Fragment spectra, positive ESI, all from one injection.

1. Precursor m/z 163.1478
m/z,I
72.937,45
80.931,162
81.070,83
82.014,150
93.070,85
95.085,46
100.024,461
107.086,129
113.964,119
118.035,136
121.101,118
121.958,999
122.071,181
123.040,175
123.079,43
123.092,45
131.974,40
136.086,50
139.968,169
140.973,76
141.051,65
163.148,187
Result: Ion formula C12H19+; adduct and structure open. A better scan would help confirm this. Some main peaks are unassigned, so the spectrum may be mixed. RT 471 s.

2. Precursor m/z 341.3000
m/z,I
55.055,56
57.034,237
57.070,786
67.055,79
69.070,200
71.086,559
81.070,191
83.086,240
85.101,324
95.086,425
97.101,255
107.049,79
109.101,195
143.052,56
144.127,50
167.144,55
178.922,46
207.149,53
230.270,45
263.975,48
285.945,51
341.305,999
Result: Low-mass fragments fit 109.101 C8H13+, 107.049 C7H7O+, 97.101 C7H13+, 95.086 C7H11+, 85.101 C6H13+, 83.086 C6H11+, 81.070 C6H9+, 71.086 C5H11+, 69.070 C5H9+, 67.055 C5H7+, 57.070 C4H9+, 57.034 C3H5O+, 55.055 C4H7+. RT 403 s.

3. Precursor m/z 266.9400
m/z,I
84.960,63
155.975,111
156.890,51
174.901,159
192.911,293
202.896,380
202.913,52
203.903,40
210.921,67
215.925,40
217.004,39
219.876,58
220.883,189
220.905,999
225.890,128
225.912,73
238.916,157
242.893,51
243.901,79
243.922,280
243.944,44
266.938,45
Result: Reads as inorganic or metal-containing ion. RT 720 s.

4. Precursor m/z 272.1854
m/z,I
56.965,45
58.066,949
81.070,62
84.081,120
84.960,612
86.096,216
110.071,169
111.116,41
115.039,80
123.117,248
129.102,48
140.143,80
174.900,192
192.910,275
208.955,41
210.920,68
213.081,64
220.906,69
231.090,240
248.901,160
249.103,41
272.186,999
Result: Ion C14H26NO4+, likely [M+H]+ of C14H25NO4; structure open. RT 136 s.

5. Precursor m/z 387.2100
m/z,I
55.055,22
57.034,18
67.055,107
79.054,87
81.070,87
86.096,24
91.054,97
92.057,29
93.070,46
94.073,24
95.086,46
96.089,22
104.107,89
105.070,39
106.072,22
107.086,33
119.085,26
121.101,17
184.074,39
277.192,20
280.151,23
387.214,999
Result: Candidate ion formulas, none certain: C22H31N2O2S+ 0.25. Low-mass fragments fit 121.101 C9H13+, 119.085 C9H11+, 107.086 C8H11+, 105.070 C8H9+, 104.107 C5H14NO+, 95.086 C7H11+, 93.070 C7H9+, 91.054 C7H7+, 86.096 C5H12N+, 81.070 C6H9+, 79.054 C6H7+, 67.055 C5H7+, 55.055 C4H7+. RT 362 s.

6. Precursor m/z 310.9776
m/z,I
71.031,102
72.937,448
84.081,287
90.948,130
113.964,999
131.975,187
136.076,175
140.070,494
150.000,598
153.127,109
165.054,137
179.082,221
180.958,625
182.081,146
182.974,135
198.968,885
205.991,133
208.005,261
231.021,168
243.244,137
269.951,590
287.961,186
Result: Precursor loses SO3 to 231.021. Low-mass fragments fit 84.081 C5H10N+. RT 54 s.

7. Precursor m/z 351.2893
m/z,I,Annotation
55.055,154,C4H7+
57.070,218,C4H9+
62.060,175,
67.055,271,C5H7+
69.070,337,C5H9+
71.086,195,C5H11+
81.070,514,C6H9+
83.086,259,C6H11+
85.101,150,C6H13+
93.070,192,C7H9+
95.086,633,C7H11+
97.102,299,C7H13+
107.085,199,C8H11+
109.101,272,C8H13+
112.028,999,
121.101,319,C9H13+
123.117,155,C9H15+
135.117,230,C10H15+
149.132,149,C11H17+
223.049,166,
231.144,281,
333.280,141,C22H37O2+ loss of H2O
Result: Ion formula C22H39O3+; adduct and structure open. RT 460 s.

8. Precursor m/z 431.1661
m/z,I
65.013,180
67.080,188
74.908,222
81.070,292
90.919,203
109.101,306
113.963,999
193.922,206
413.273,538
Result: Low-mass fragments fit 109.101 C8H13+, 81.070 C6H9+. RT 396 s.

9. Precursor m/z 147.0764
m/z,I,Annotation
74.024,35,
84.044,999,C4H6NO+ loss of CH5NO2
84.081,538,
101.071,49,C4H9N2O+ loss of CH2O2
102.055,101,C4H8NO2+ loss of CH3NO
119.049,139,
130.050,645,C5H8NO3+ loss of NH3
130.086,189,
147.076,31,C5H11N2O3+ precursor
Result: [M+H]+ of C5H10N2O3, probably Glutamine, NC(=O)CCC(N)C(=O)O. Class: Carboxylic acids and derivatives. RT 19 s.
Structure candidates for C5H10N2O3 [M+H]+, most likely first: 0.89 Glutamine, NC(=O)CCC(N)C(=O)O | 0.11 something else

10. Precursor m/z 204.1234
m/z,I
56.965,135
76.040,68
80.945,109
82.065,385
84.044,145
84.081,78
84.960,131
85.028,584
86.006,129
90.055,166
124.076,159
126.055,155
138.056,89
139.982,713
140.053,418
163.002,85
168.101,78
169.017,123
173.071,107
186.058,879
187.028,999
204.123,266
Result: Low-mass fragments fit 90.055 C3H8NO2+, 85.028 C4H5O2+, 84.081 C5H10N+, 84.044 C4H6NO+, 82.065 C5H8N+, 76.040 C2H6NO2+. RT 42 s.

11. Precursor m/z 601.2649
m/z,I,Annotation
70.066,388,C4H8N+
78.033,35,
84.081,45,C5H10N+
86.097,192,C5H12N+
87.055,47,C3H7N2O+
89.060,161,
110.071,184,C5H8N3+
120.081,233,C8H10N+
126.143,36,
143.082,234,C6H11N2O2+
151.053,36,
184.074,84,
191.085,46,C15H11+
285.123,155,C16H17N2O3+
299.139,999,C17H19N2O3+
300.143,49,
303.134,179,C16H19N2O4+
404.756,43,
436.144,40,
Result: Ion C33H37N4O7+, likely [M+H]+ of C33H36N4O7; structure open. A better scan would help confirm this. RT 292 s.

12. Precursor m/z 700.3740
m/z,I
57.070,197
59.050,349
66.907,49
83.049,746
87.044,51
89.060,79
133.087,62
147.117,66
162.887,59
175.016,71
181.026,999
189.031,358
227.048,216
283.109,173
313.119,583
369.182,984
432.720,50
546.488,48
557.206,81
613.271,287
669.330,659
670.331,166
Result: Low-mass fragments fit 147.117 C11H15+, 133.087 C6H13O3+, 89.060 C4H9O2+, 87.044 C4H7O2+, 83.049 C5H7O+, 59.050 C3H7O+, 57.070 C4H9+. RT 484 s.

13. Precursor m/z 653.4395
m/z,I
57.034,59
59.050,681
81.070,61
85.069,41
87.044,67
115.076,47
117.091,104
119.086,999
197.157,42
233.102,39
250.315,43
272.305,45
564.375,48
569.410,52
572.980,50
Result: Low-mass fragments fit 119.086 C9H11+, 117.091 C6H13O2+, 87.044 C4H7O2+, 81.070 C6H9+, 59.050 C3H7O+, 57.034 C3H5O+. RT 576 s.

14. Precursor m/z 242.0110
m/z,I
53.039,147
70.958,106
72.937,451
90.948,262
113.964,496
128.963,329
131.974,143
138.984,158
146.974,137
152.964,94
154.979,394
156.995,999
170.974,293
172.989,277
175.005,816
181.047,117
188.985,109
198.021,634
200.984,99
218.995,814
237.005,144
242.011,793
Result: Reads as iron adduct ion (FeC8H12NO4+). RT 44 s.

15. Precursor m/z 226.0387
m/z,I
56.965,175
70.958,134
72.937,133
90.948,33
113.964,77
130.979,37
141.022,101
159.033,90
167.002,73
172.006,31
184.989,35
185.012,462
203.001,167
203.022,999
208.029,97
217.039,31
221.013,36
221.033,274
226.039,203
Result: Reads as metal adduct ion. RT 45 s.

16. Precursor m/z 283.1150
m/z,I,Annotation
57.070,35,C4H9+
67.055,117,C5H7+
74.931,33,
81.070,55,C6H9+
83.086,50,C6H11+
84.960,37,
89.060,148,C4H9O2+ loss of C8H11NaO4
95.049,106,C6H7O+ loss of C6H13NaO5
95.085,54,C7H11+ loss of C5H9NaO6
97.102,35,C7H13+ loss of C5H7NaO6
107.086,46,C8H11+ loss of C4H9NaO6
109.101,51,C8H13+ loss of C4H7NaO6
121.101,37,C9H13+ loss of C3H7NaO6
123.117,43,C9H15+ loss of C3H5NaO6
131.085,37,C10H11+ loss of C2H9NaO6
133.085,39,C6H13O3+ loss of C6H7NaO3
139.000,111,C4H4NaO4+ loss of C8H16O2
139.834,34,
180.039,32,
211.058,410,C8H12NaO5+ loss of C4H8O
265.180,33,
283.115,999,C12H20NaO6+ precursor
Result: Best ion formula, uncertain: C12H20NaO6+. This spectrum alone may not be enough to confirm it. RT 241 s.

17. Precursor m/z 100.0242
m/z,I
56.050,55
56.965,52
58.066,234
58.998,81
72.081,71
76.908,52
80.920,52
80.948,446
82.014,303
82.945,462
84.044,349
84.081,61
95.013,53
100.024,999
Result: Precursor loses H2O to 82.014. RT 14 s.

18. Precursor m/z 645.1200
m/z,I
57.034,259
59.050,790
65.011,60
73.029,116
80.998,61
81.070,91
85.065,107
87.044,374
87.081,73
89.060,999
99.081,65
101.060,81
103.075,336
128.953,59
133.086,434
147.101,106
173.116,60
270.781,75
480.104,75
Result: Candidate ion formulas, none certain: C20H31N4O16P2+ 0.34. Low-mass fragments fit 147.101 C7H15O3+, 133.086 C6H13O3+, 103.075 C5H11O2+, 101.060 C5H9O2+, 99.081 C6H11O+, 89.060 C4H9O2+, 87.081 C5H11O+, 87.044 C4H7O2+, 85.065 C5H9O+, 81.070 C6H9+, 73.029 C3H5O2+, 59.050 C3H7O+, 57.034 C3H5O+. RT 427 s.

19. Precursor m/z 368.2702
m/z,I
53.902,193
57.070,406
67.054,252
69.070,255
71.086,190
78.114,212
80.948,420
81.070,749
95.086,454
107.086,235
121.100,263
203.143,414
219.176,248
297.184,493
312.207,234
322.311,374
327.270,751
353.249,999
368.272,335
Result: Precursor loses C4H8 to 312.207. Low-mass fragments fit 107.086 C8H11+, 95.086 C7H11+, 81.070 C6H9+, 71.086 C5H11+, 69.070 C5H9+, 67.054 C5H7+, 57.070 C4H9+. RT 494 s.

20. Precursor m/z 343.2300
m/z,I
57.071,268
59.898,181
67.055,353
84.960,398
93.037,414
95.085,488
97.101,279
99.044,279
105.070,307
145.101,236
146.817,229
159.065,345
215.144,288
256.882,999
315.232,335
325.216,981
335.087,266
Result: Low-mass fragments fit 105.070 C8H9+, 99.044 C5H7O2+, 97.101 C7H13+, 95.085 C7H11+, 67.055 C5H7+, 57.071 C4H9+. RT 450 s.

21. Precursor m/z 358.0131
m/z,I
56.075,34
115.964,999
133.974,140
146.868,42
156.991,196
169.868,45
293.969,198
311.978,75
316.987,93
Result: Reads as inorganic or metal-containing ion. RT 635 s.

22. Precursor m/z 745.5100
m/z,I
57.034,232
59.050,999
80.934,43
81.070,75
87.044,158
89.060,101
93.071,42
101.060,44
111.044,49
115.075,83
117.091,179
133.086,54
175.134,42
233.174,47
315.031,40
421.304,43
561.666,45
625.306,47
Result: Candidate ion formulas, none certain: C37H75N2NaO9P+ 0.08. Low-mass fragments fit 133.086 C6H13O3+, 117.091 C6H13O2+, 115.075 C6H11O2+, 89.060 C4H9O2+, 87.044 C4H7O2+, 81.070 C6H9+, 59.050 C3H7O+, 57.034 C3H5O+. RT 559 s.

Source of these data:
Organism: Mus musculus
MS platform: Q Exactive
Preparation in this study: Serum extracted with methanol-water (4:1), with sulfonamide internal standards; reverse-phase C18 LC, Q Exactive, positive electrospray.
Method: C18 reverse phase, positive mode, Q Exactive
Treatment: sleep deprivation
Material: serum
Extract: methanol-water (4:1)
Strain: C57BL/6N
Project: ONR Primary - plasma
Tags: sleep, GNPS, plasma, metabolomics
